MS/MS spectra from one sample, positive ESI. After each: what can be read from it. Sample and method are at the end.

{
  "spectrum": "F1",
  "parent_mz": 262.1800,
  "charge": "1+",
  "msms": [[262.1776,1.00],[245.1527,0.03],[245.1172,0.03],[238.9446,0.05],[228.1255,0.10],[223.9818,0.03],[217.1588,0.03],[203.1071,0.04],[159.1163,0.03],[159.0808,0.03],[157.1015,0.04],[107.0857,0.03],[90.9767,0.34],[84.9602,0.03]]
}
Precursor loses C3H9N to 203.1071. Small ions: 159.1163 C12H15+, 157.1015 C12H13+, 107.0857 C8H11+. tR 514 s.

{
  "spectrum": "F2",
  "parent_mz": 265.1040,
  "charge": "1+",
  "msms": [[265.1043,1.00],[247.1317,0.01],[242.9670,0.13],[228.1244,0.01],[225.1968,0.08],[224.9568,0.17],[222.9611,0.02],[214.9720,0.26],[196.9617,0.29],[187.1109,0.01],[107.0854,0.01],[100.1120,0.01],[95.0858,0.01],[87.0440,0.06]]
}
Small ions: 107.0854 C8H11+, 87.0440 C4H7O2+. tR 515 s.

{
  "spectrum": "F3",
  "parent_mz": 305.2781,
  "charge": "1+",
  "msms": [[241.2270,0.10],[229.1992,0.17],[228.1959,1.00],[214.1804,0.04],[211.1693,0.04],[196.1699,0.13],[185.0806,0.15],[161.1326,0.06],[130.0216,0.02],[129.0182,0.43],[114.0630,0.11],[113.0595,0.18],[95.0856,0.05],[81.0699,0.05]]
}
Small ions: 95.0856 C7H11+, 81.0699 C6H9+. tR 515 s.

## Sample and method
Source given for the study: environmental samples
Mass spectrometer: Q Exactive
Preparation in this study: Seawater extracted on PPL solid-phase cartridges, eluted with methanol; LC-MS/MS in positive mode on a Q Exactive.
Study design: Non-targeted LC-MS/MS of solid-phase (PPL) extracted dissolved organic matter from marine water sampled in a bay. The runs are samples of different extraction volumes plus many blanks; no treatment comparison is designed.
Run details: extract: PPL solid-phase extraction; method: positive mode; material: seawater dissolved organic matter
Title: Marine DOM Hawaii K-Bay Survey
Keywords: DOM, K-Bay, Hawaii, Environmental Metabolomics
